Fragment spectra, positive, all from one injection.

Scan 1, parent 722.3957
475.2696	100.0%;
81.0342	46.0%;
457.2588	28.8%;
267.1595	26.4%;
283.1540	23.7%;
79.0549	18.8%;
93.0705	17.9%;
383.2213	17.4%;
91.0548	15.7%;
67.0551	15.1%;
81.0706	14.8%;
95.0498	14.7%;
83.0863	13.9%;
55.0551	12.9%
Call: Tentative composition C34H60NO15+. Collision energy 27.5.

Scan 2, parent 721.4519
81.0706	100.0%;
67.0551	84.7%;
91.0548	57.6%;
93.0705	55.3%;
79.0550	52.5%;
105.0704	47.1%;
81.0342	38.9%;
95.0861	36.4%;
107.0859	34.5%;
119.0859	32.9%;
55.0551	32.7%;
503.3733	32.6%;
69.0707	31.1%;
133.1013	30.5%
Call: Tentative composition C40H65O11+. Collision energy 27.5.

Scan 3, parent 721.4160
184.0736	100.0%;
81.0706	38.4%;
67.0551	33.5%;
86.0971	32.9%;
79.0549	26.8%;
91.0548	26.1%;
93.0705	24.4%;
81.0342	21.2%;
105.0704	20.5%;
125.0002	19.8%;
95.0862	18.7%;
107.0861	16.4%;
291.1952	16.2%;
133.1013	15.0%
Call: Fragments with one fitting formula: 105.0704 C8H9+, 93.0705 C7H9+, 91.0548 C7H7+. Commonly read as 91.0548 (benzyl or tropylium), though other structures fit. Formula: undetermined. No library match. Collision energy 27.5.

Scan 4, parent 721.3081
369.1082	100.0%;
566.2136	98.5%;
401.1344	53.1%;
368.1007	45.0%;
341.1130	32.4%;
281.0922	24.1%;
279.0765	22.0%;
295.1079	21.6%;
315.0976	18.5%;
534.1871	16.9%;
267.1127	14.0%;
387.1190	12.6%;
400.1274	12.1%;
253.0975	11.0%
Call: Formula: undetermined. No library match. Collision energy 27.5.

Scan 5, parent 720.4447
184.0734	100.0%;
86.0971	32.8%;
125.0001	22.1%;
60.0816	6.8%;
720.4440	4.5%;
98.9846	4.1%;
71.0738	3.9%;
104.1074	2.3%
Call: Probably PC 28:3;O3, C36H66NO11P, as [M+H]+. Collision energy 27.5.

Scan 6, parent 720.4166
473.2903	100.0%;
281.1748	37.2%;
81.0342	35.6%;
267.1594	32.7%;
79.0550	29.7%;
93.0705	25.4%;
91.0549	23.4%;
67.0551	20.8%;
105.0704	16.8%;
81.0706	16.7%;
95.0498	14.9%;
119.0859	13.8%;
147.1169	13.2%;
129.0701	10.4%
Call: Tentative composition C35H62NO14+. Collision energy 27.5.

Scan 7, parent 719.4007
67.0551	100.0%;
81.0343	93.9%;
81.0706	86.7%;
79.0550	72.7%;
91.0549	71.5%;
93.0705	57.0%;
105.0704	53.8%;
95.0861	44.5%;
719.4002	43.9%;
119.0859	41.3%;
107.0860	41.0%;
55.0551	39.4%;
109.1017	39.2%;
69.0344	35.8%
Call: Fragments with one fitting formula: 105.0704 C8H9+, 93.0705 C7H9+, 91.0549 C7H7+. Commonly read as 91.0549 (benzyl or tropylium), though other structures fit. Formula: undetermined. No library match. Collision energy 27.5.

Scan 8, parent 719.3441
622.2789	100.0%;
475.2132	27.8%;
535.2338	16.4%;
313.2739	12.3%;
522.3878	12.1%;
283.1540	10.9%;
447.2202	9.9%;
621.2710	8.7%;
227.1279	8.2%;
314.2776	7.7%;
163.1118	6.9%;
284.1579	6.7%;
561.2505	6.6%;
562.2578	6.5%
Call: Fragments with one fitting formula: 163.1118 C11H15O+. Formula: undetermined. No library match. Collision energy 27.5.

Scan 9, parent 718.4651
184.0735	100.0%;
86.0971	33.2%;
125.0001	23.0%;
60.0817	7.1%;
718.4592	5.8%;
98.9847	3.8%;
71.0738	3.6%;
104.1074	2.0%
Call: Fragments with one fitting formula: 86.0971 C5H12N+. Tentative formulas, best first: C37H69NO10P+ 0.79. If right, neutral C37H68NO10P, [M+H]+. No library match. Collision energy 27.5.

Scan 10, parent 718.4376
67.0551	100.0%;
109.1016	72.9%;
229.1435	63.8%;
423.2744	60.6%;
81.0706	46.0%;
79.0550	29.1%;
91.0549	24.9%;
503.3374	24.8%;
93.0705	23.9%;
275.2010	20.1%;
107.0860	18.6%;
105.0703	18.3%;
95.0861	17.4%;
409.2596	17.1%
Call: Likely formula C36H60O13 ([M+NH4]+, ion C36H64NO13+). Collision energy 27.5.

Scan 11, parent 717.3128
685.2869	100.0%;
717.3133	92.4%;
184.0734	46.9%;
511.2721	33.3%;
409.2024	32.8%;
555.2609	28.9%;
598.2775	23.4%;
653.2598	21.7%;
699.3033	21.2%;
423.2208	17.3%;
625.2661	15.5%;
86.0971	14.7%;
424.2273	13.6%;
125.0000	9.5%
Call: Precursor loses H2O to 699.3033, CH4O to 685.2869, C6H10O5 to 555.2609. Tentative formulas, best first: C38H45N4O10+ 0.20. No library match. Collision energy 27.5.

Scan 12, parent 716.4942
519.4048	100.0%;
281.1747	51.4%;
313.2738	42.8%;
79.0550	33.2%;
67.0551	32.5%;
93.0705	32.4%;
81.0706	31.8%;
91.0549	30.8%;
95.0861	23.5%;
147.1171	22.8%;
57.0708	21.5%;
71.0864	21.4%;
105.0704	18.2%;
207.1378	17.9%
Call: Fragments with one fitting formula: 95.0861 C7H11+, 93.0705 C7H9+, 91.0549 C7H7+. Commonly read as 91.0549 (benzyl or tropylium), though other structures fit. Formula: undetermined. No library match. Collision energy 27.5.

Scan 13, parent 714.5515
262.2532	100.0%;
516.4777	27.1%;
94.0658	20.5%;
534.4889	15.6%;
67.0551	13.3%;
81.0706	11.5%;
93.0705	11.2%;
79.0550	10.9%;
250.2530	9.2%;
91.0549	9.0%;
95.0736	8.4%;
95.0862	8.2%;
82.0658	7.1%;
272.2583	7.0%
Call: Precursor loses C6H12O6 to 534.4889. A weak lead: HexCer 34:2;O3, C40H75NO9, [M+H]+. Collision energy 27.5.

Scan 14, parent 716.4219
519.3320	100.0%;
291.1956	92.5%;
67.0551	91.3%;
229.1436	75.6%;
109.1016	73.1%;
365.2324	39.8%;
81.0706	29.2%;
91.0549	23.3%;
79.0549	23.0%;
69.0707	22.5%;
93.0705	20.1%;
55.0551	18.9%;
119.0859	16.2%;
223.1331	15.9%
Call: Tentative composition C36H62NO13+. Collision energy 27.5.

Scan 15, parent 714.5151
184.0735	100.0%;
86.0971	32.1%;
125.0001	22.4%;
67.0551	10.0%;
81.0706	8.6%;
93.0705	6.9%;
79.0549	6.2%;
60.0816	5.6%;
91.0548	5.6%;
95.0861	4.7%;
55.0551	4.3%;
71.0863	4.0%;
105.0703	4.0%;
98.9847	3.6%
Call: Fragments with one fitting formula: 93.0705 C7H9+, 91.0548 C7H7+, 86.0971 C5H12N+. Formula: undetermined. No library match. Collision energy 27.5.

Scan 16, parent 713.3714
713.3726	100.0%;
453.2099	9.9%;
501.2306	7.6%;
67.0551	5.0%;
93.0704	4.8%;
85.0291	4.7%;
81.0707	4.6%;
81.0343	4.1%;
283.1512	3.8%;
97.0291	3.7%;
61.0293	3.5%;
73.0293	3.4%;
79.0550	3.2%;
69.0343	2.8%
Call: Tentative composition C34H58NaO14+. Collision energy 27.5.

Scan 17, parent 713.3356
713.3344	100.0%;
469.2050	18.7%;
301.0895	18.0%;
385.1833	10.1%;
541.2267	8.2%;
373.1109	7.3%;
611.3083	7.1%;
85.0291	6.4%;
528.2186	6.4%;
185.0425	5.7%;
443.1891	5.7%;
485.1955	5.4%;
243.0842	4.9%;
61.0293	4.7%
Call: Formula: undetermined. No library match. Collision energy 27.5.

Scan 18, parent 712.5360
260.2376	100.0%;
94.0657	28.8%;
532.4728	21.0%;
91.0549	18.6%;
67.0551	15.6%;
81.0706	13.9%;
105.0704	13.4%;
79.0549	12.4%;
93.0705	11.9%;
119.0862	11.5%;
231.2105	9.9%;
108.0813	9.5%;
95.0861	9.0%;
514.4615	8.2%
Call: Precursor loses C6H12O6 to 532.4728. A weak lead: HexCer 34:3;O3, C40H73NO9, [M+H]+. Collision energy 27.5.

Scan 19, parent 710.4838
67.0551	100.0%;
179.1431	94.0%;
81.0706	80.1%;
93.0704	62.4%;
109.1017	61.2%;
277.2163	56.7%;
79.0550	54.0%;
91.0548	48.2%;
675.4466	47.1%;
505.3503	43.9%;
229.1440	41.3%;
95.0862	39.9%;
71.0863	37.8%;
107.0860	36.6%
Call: Precursor loses H2O + NH3 to 675.4466. Fragments with one fitting formula: 109.1017 C8H13+, 93.0704 C7H9+, 91.0548 C7H7+. Commonly read as 91.0548 (benzyl or tropylium), though other structures fit. Formula: undetermined. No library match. Collision energy 27.5.

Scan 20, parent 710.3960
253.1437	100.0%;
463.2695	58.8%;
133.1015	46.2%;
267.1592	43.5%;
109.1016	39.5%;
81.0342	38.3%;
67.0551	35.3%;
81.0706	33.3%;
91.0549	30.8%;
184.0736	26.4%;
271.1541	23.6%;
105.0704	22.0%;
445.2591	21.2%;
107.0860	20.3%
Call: Tentative composition C33H60NO15+. Collision energy 27.5.

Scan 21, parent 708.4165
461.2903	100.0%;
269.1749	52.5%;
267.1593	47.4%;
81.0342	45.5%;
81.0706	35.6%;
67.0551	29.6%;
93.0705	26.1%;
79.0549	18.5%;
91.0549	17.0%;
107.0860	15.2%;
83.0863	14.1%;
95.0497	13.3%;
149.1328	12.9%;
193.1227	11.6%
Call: Tentative composition C34H62NO14+. Collision energy 27.5.

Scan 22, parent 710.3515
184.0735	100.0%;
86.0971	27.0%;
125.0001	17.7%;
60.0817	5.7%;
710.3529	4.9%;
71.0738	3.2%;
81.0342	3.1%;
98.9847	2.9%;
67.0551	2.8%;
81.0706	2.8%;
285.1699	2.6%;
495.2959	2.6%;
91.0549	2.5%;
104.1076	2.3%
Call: Fragments with one fitting formula: 86.0971 C5H12N+. Tentative formulas, best first: C37H53NNaO11+ 0.17; C32H57NO14P+ 0.15. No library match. Collision energy 27.5.

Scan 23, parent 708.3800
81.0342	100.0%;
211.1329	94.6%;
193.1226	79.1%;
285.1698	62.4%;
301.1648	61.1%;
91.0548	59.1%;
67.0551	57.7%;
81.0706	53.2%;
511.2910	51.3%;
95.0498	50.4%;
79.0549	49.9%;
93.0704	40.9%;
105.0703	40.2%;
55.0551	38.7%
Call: Likely formula C33H54O15 ([M+NH4]+, ion C33H58NO15+). Collision energy 27.5.

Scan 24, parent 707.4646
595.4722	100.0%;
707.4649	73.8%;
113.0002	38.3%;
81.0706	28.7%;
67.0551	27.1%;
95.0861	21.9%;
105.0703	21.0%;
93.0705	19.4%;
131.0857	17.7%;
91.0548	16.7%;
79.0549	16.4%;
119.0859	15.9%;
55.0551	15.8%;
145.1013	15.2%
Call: Fragments with one fitting formula: 105.0703 C8H9+, 95.0861 C7H11+, 93.0705 C7H9+. Tentative formulas, best first: C40H68O8P+ 0.50. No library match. Collision energy 27.5.

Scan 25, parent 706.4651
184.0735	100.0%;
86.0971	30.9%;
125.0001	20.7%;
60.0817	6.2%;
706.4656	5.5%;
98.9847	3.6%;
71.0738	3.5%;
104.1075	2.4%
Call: Ion formula C36H69NO10P+; adduct and structure open. Likely class: Glycerophospholipids. Collision energy 27.5.

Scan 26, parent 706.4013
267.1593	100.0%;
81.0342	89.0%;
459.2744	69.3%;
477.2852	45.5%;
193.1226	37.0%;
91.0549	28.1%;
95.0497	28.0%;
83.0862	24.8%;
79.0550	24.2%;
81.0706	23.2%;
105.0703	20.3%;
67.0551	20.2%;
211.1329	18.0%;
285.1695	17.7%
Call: Likely formula C34H56O14 ([M+NH4]+, ion C34H60NO14+). Collision energy 27.5.

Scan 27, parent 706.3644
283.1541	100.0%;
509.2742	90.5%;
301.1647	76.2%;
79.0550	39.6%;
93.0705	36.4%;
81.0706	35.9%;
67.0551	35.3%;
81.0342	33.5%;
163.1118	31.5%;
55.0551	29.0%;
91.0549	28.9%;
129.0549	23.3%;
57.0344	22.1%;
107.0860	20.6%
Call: A weak lead: MGDG 24:5;O5, C33H52O15, [M+NH4]+. Collision energy 27.5.

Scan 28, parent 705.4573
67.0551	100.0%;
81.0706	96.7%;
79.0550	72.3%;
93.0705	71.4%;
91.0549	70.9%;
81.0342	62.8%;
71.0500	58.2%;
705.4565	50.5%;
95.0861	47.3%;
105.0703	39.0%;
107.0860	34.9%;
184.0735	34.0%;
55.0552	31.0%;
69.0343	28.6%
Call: Fragments with one fitting formula: 95.0861 C7H11+, 93.0705 C7H9+, 91.0549 C7H7+. Commonly read as 91.0549 (benzyl or tropylium), though other structures fit. Formula: undetermined. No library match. Collision energy 27.5.

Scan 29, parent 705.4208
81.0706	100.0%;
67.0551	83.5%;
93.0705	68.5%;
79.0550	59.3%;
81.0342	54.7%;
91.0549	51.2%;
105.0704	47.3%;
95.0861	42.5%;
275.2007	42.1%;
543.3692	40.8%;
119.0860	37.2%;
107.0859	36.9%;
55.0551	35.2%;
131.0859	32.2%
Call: Precursor loses C6H10O5 to 543.3692. Fragments with one fitting formula: 105.0704 C8H9+, 95.0861 C7H11+, 93.0705 C7H9+. Formula: undetermined. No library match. Collision energy 27.5.

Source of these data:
Organism listed for the study: Toxicodendron succedaneum
MS platform: Q Exactive
Title: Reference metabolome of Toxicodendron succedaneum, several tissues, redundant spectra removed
